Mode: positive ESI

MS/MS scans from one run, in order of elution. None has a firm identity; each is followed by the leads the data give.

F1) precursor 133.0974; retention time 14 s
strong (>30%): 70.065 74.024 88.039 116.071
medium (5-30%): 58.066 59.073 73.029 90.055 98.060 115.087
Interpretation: Composition C5H13N2O2+; not identified further. Likely class: Carboxylic acids and derivatives. This scan alone may not settle the call.
Fragment ions: 116.071 = C5H10NO2+ (loss of NH3); 115.087 = C5H11N2O+ (loss of H2O); 98.060 = C5H8NO+ (loss of H2O + NH3); 90.055 = C3H8NO2+ (loss of C2H5N); 88.039 = C3H6NO2+ (loss of C2H7N); 74.024 = C2H4NO2+ (loss of C3H9N); 73.029 = C3H5O2+ (loss of C2H8N2); 70.065 = C4H8N+ (loss of CH5NO2); 58.066 = C3H8N+ (loss of C2H5NO2)

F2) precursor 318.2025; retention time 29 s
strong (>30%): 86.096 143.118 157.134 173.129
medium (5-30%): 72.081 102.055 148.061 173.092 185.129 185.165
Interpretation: Ion C14H28N3O5+, likely [M+H]+ of C14H27N3O5; structure open.
Fragment ions: 185.165 = C10H21N2O+; 185.129 = C9H17N2O2+; 173.129 = C8H17N2O2+; 173.092 = C7H13N2O3+; 157.134 = C8H17N2O+; 148.061 = C5H10NO4+; 143.118 = C7H15N2O+; 102.055 = C4H8NO2+; 86.096 = C5H12N+; 72.081 = C4H10N+
Candidates for C14H27N3O5 [M+H]+, with the chance of each: 0.14 Ser-Leu-Val, CC(C)CC(NC(=O)C(N)CO)C(=O)NC(C(=O)O)C(C)C; 0.12 Leu-Ser-Val, CC(C)CC(N)C(=O)NC(CO)C(=O)NC(C(=O)O)C(C)C; 0.10 Ser-Ile-Val, CCC(C)C(NC(=O)C(N)CO)C(=O)NC(C(=O)O)C(C)C; 0.07 Val-Ile-Ser, CCC(C)C(NC(=O)C(N)C(C)C)C(=O)NC(CO)C(=O)O; 0.07 Leu-Val-Ser, CC(C)CC(N)C(=O)NC(C(=O)NC(CO)C(=O)O)C(C)C; 0.50 other

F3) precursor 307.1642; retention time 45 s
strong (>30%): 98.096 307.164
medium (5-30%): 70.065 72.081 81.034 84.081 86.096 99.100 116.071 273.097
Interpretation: Ion C16H23N2O4+, likely [M+H]+ of C16H22N2O4; structure open.
Fragment ions: 307.164 = precursor; 116.071 = C5H10NO2+; 98.096 = C6H12N+; 86.096 = C5H12N+; 84.081 = C5H10N+; 81.034 = C5H5O+; 72.081 = C4H10N+; 70.065 = C4H8N+

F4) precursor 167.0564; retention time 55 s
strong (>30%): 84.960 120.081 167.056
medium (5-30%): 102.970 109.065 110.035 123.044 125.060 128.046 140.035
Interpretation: Best ion formula, uncertain: C6H7N4O2+.

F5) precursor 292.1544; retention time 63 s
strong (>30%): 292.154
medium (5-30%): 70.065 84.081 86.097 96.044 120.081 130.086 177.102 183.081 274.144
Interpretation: Best ion formula, uncertain: C16H22NO4+.
Fragment ions: 292.154 = precursor; 274.144 = C16H20NO3+ (loss of H2O); 183.081 = C13H11O+; 130.086 = C6H12NO2+; 120.081 = C8H10N+; 96.044 = C5H6NO+; 86.097 = C5H12N+; 84.081 = C5H10N+; 70.065 = C4H8N+

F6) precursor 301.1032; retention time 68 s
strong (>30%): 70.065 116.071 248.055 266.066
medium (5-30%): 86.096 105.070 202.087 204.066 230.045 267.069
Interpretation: Tentatively O=C(O)CCC(Nc1c(O)cccc1C(=O)O)C(=O)O or a related isomer (C12H13NO7, [M+NH4]+).
Fragment ions: 266.066 = C12H12NO6+ (loss of H2O + NH3); 248.055 = C12H10NO5+ (loss of 2 H2O + NH3); 230.045 = C12H8NO4+ (loss of H9NO3); 204.066 = C11H10NO3+ (loss of CH7NO4); 116.071 = C5H10NO2+; 105.070 = C8H9+; 86.096 = C5H12N+; 70.065 = C4H8N+
Candidates for C12H13NO7 [M+NH4]+, with the chance of each: 0.26 O=C(O)CCC(Nc1c(O)cccc1C(=O)O)C(=O)O; 0.21 O=C(O)CCC(Nc1cc(C(=O)O)ccc1O)C(=O)O; 0.53 other

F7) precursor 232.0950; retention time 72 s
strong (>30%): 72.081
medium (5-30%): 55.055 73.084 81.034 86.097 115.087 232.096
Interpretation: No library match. No confident formula. Small ions: 115.087 C5H11N2O+, 86.097 C5H12N+, 81.034 C5H5O+, 72.081 C4H10N+, 55.055 C4H7+.

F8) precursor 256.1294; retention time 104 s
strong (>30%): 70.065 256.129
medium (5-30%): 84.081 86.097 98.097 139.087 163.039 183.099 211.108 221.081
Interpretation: Best ion formula, uncertain: C11H18N3O4+. This scan alone may not settle the call.
Fragment ions: 256.129 = precursor; 211.108 = C10H15N2O3+ (loss of CH3NO); 163.039 = C9H7O3+ (loss of C2H11N3O); 139.087 = C7H11N2O+; 98.097 = C6H12N+; 86.097 = C5H12N+; 84.081 = C5H10N+; 70.065 = C4H8N+

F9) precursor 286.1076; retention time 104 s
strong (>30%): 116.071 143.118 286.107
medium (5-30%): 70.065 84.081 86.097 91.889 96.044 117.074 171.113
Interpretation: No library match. No confident formula. Small ions: 171.113 C8H15N2O2+, 143.118 C7H15N2O+, 116.071 C5H10NO2+, 96.044 C5H6NO+, 86.097 C5H12N+, 84.081 C5H10N+, 70.065 C4H8N+. Commonly read as 86.097 (leucine or isoleucine immonium), 70.065 (proline immonium), though other structures fit.

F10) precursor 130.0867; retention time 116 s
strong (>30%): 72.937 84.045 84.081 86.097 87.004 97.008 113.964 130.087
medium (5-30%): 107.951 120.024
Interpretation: Ion C6H12NO2+, likely [M+H]+ of C6H11NO2; structure open. Some main peaks are unassigned, so the spectrum may be mixed.

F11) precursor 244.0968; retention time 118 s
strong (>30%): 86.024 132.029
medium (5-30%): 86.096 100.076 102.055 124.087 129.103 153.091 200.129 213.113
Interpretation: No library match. No confident formula. Small ions: 129.103 C6H13N2O+, 124.087 C6H10N3+, 86.096 C5H12N+, 86.024 C3H4NO2+. Commonly read as 86.096 (leucine or isoleucine immonium), though other structures fit.

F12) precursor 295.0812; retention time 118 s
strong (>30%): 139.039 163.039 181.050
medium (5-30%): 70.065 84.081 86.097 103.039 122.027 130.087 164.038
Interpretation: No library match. No confident formula. Losses from the precursor: C5H8O4 to 163.039. Small ions: 139.039 C7H7O3+, 130.087 C6H12NO2+, 103.039 C4H7O3+, 86.097 C5H12N+, 84.081 C5H10N+, 70.065 C4H8N+. Commonly read as 86.097 (leucine or isoleucine immonium), 84.081 (lysine or pipecolate immonium), though other structures fit.

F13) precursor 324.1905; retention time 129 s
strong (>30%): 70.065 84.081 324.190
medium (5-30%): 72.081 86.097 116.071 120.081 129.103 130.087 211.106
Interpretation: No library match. No confident formula. Small ions: 130.087 C6H12NO2+, 129.103 C6H13N2O+, 120.081 C8H10N+, 116.071 C5H10NO2+, 86.097 C5H12N+, 84.081 C5H10N+, 72.081 C4H10N+, 70.065 C4H8N+. Commonly read as 120.081 (phenylalanine immonium), 86.097 (leucine or isoleucine immonium), 84.081 (lysine or pipecolate immonium), though other structures fit.

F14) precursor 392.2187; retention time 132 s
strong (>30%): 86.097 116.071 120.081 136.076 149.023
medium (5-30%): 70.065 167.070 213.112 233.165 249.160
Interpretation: Tentatively Leu-Tyr-Pro, CC(C)CC(N)C(=O)NC(Cc1ccc(O)cc1)C(=O)N1CCCC1C(=O)O or a related isomer (C20H29N3O5, [M+H]+). Likely class: Carboxylic acids and derivatives.
Fragment ions: 249.160 = C14H21N2O2+; 233.165 = C14H21N2O+; 213.112 = C11H17O4+; 167.070 = C9H11O3+; 149.023 = C8H5O3+; 136.076 = C8H10NO+; 120.081 = C8H10N+; 116.071 = C5H10NO2+; 86.097 = C5H12N+; 70.065 = C4H8N+

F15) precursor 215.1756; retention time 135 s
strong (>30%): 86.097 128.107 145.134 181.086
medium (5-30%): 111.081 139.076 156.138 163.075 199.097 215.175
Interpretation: Ion C11H23N2O2+, likely [M+H]+ of C11H22N2O2; structure open.
Fragment ions: 215.175 = precursor; 156.138 = C9H18NO+ (loss of C2H5NO); 145.134 = C7H17N2O+ (loss of C4H6O); 128.107 = C7H14NO+ (loss of C4H9NO); 111.081 = C7H11O+; 86.097 = C5H12N+
Candidates for C11H22N2O2 [M+H]+, with the chance of each: 0.11 CCCC(=O)NCCCCCNC(C)=O (in silico); 0.03 CC(=O)NCCCCCNC(=O)C(C)C (in silico); 0.86 other

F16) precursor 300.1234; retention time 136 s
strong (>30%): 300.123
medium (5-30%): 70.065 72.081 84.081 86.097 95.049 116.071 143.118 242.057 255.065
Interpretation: Best ion formula, uncertain: C17H18NO4+. This scan alone may not settle the call.
Fragment ions: 300.123 = precursor; 255.065 = C15H11O4+ (loss of C2H7N); 242.057 = C14H10O4+•; 116.071 = C5H10NO2+; 95.049 = C6H7O+; 86.097 = C5H12N+; 84.081 = C5H10N+; 72.081 = C4H10N+; 70.065 = C4H8N+

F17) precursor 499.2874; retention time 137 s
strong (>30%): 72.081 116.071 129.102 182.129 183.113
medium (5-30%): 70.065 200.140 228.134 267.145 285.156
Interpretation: Ion C22H39N6O7+, likely [M+H]+ of C22H38N6O7; structure open.
Fragment ions: 285.156 = C12H21N4O4+; 267.145 = C12H19N4O3+; 228.134 = C10H18N3O3+; 200.140 = C9H18N3O2+; 183.113 = C9H15N2O2+; 182.129 = C9H16N3O+; 129.102 = C6H13N2O+; 116.071 = C5H10NO2+; 72.081 = C4H10N+; 70.065 = C4H8N+
Candidates for C22H38N6O7 [M+H]+, with the chance of each: 0.12 CC(C)C(NC(=O)C(N)CCC(N)=O)C(=O)NCC(=O)NC(C(=O)N1CCCC1C(=O)O)C(C)C (in silico); 0.88 other

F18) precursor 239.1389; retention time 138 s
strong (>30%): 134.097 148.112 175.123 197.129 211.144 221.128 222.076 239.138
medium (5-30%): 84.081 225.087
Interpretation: Best ion formula, uncertain: C12H19N2O3+.
Fragment ions: 239.138 = precursor; 221.128 = C12H17N2O2+ (loss of H2O); 211.144 = C11H19N2O2+ (loss of CO); 197.129 = C10H17N2O2+ (loss of C2H2O); 175.123 = C11H15N2+ (loss of CH2O2 + H2O); 148.112 = C10H14N+ (loss of C2H5NO3); 134.097 = C9H12N+; 84.081 = C5H10N+
Candidates for C12H18N2O3 [M+H]+, with the chance of each: 0.19 2-amino-6-(2-formyl-5-methylpyrrol-1-yl)hexanoic acid, Cc1ccc(C=O)n1CCCCC(N)C(=O)O (in silico); 0.81 other

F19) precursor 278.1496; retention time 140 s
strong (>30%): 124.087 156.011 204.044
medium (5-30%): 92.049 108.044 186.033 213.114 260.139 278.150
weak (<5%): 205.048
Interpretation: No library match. No confident formula. Small ions: 124.087 C6H10N3+, 108.044 C6H6NO+, 92.049 C6H6N+.

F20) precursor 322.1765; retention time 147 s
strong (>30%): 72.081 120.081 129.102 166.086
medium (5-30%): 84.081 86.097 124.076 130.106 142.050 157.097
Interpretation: Tentatively Val-Gly-Phe, CC(C)C(N)C(=O)NCC(=O)NC(Cc1ccccc1)C(=O)O or a related isomer (C16H23N3O4, [M+H]+).
Fragment ions: 166.086 = C9H12NO2+; 157.097 = C7H13N2O2+; 142.050 = C6H8NO3+; 129.102 = C6H13N2O+; 124.076 = C7H10NO+; 120.081 = C8H10N+; 86.097 = C5H12N+; 84.081 = C5H10N+; 72.081 = C4H10N+
Candidates for C16H23N3O4 [M+H]+, with the chance of each: 0.65 Val-Gly-Phe, CC(C)C(N)C(=O)NCC(=O)NC(Cc1ccccc1)C(=O)O; 0.35 other

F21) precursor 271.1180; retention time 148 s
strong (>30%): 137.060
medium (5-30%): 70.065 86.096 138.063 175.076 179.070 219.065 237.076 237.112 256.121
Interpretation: Ion C13H19O6+, likely [M+H]+ of C13H18O6; structure open.
Fragment ions: 237.076 = C12H13O5+ (loss of CH6O); 219.065 = C12H11O4+ (loss of CH8O2); 179.070 = C10H11O3+ (loss of C3H8O3); 175.076 = C11H11O2+ (loss of C2H8O4); 137.060 = C8H9O2+

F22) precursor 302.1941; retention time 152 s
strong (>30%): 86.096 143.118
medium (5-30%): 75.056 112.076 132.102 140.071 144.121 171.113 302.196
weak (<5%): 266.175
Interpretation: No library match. No confident formula. Small ions: 143.118 C7H15N2O+, 132.102 C6H14NO2+, 86.096 C5H12N+, 75.056 C2H7N2O+. Commonly read as 86.096 (leucine or isoleucine immonium), though other structures fit.

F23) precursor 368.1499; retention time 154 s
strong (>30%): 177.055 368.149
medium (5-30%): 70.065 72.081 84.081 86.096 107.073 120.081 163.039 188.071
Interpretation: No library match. Candidate ion formulas, none certain: C21H22NO5+, score 0.59. Top candidate: [M+H]+ of C21H21NO5. Under C21H22NO5+: main product ions: 188.071 C11H10NO2+, 177.055 C10H9O3+, 163.039 C9H7O3+, 120.081 C8H10N+, 86.096 C5H12N+, 84.081 C5H10N+, 72.081 C4H10N+, 70.065 C4H8N+.

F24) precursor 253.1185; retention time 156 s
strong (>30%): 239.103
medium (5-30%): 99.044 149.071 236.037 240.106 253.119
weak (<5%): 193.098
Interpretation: Ion C12H17N2O4+, likely [M+H]+ of C12H16N2O4; structure open.
Fragment ions: 253.119 = precursor; 239.103 = C11H15N2O4+ (loss of CH2); 193.098 = C10H13N2O2+ (loss of C2H4O2); 149.071 = C8H9N2O+; 99.044 = C5H7O2+

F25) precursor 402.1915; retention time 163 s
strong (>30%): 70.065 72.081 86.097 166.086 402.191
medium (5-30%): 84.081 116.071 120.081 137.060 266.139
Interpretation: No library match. Candidate ion formulas, none certain: C22H28NO6+, score 0.88. Under C22H28NO6+: fragments: 266.139 C14H20NO4+, 166.086 C9H12NO2+, 137.060 C8H9O2+, 120.081 C8H10N+, 116.071 C5H10NO2+, 86.097 C5H12N+, 84.081 C5H10N+, 72.081 C4H10N+, 70.065 C4H8N+.

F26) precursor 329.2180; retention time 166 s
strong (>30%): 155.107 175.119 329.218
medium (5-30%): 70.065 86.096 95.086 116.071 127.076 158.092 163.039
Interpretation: Ion C15H29N4O4+, likely [M+H]+ of C15H28N4O4; structure open. This scan alone may not settle the call.
Fragment ions: 329.218 = precursor; 175.119 = C6H15N4O2+; 163.039 = C9H7O3+; 158.092 = C6H12N3O2+; 155.107 = C9H15O2+; 127.076 = C7H11O2+; 116.071 = C5H10NO2+; 95.086 = C7H11+; 86.096 = C5H12N+; 70.065 = C4H8N+

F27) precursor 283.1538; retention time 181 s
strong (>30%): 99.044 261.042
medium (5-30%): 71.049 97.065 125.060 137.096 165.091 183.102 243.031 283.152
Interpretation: Composition C15H23O5+; not identified further. This scan alone may not settle the call.
Fragment ions: 283.152 = precursor; 183.102 = C10H15O3+; 165.091 = C10H13O2+; 137.096 = C9H13O+; 125.060 = C7H9O2+; 99.044 = C5H7O2+; 97.065 = C6H9O+; 71.049 = C4H7O+
Candidates for C15H22O5 [M+H]+, with the chance of each: 0.11 2,5,8,11,14-Pentadecanepentone, CC(=O)CCC(=O)CCC(=O)CCC(=O)CCC(C)=O; 0.05 4,4-bis(2-oxopropyl)nonane-2,5,8-trione, CC(=O)CCC(=O)C(CC(C)=O)(CC(C)=O)CC(C)=O; 0.84 other

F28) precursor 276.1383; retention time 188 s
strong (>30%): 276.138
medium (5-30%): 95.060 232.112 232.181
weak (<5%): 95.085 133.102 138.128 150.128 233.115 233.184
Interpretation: Best ion formula, uncertain: C19H18NO+. This scan alone may not settle the call.

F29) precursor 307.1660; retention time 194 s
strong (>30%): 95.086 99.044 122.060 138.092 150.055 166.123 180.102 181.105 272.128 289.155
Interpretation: Best ion formula, uncertain: C16H23N2O4+. This scan alone may not settle the call.
Fragment ions: 289.155 = C16H21N2O3+ (loss of H2O); 272.128 = C16H18NO3+ (loss of H2O + NH3); 180.102 = C10H14NO2+; 166.123 = C10H16NO+; 150.055 = C8H8NO2+; 138.092 = C8H12NO+; 122.060 = C7H8NO+; 99.044 = C5H7O2+; 95.086 = C7H11+

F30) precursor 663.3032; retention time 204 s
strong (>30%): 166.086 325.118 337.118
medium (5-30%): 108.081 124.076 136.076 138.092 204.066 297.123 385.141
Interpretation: Ion C35H43N4O9+, likely [M+H]+ of C35H42N4O9; structure open.
Fragment ions: 385.141 = C20H21N2O6+; 337.118 = C19H17N2O4+; 325.118 = C18H17N2O4+; 297.123 = C17H17N2O3+; 204.066 = C11H10NO3+; 166.086 = C9H12NO2+; 138.092 = C8H12NO+; 136.076 = C8H10NO+; 124.076 = C7H10NO+; 108.081 = C7H10N+
Candidates for C35H42N4O9 [M+H]+, with the chance of each: 0.13 COC(=O)C1C(=O)c2c([nH]c(Cc3[nH]c(C=O)c(C)c3CCO)c2C)C1c1[nH]c(CC2NC(=O)C(CCO)=C2C)c(C)c1CCC(=O)O (in silico); 0.03 CC(=O)CCc1c(C2c3[nH]c(Cc4[nH]c(C=O)c(C)c4CCO)c(C)c3C(=O)C2C(=O)O)[nH]c(CC2NC(=O)C(C(O)CO)=C2C)c1C; 0.84 other

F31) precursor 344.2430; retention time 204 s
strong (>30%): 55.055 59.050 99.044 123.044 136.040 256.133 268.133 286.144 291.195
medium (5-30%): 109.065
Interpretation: Best ion formula, uncertain: C18H34NO5+.
Fragment ions: 291.195 = C18H27O3+ (loss of 2 H2O + NH3); 136.040 = C7H6NO2+; 123.044 = C7H7O2+; 109.065 = C7H9O+; 99.044 = C5H7O2+; 59.050 = C3H7O+; 55.055 = C4H7+

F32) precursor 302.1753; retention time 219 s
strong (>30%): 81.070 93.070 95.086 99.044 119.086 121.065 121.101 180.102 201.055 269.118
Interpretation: Best ion formula, uncertain: C18H24NO3+.
Fragment ions: 201.055 = C12H9O3+; 180.102 = C10H14NO2+; 121.101 = C9H13+; 121.065 = C8H9O+; 119.086 = C9H11+; 99.044 = C5H7O2+; 95.086 = C7H11+; 93.070 = C7H9+; 81.070 = C6H9+

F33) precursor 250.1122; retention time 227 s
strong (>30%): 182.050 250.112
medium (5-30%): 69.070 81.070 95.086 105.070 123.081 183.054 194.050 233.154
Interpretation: Ion C11H16N5S+, likely [M+H]+ of C11H15N5S; structure open. This scan alone may not settle the call.
Fragment ions: 250.112 = precursor; 194.050 = C7H8N5S+ (loss of C4H8); 182.050 = C6H8N5S+ (loss of C5H8); 105.070 = C8H9+; 95.086 = C7H11+; 81.070 = C6H9+; 69.070 = C5H9+
Candidates for C11H15N5S [M+H]+, with the chance of each: 0.30 N-(3-methylbut-2-enyl)-2-methylsulfanyl-7H-purin-6-amine, CSc1nc(NCC=C(C)C)c2[nH]cnc2n1; 0.70 other

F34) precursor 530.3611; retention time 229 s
strong (>30%): 110.071 156.077
medium (5-30%): 157.079 168.102 180.102 363.242 379.874 445.232 487.098 530.358
Interpretation: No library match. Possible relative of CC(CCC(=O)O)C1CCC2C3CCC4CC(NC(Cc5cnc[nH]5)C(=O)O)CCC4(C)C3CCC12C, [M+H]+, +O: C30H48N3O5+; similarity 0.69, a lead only. No confident formula. Small ions: 156.077 C6H10N3O2+, 110.071 C5H8N3+. Commonly read as 110.071 (histidine immonium), though other structures fit.
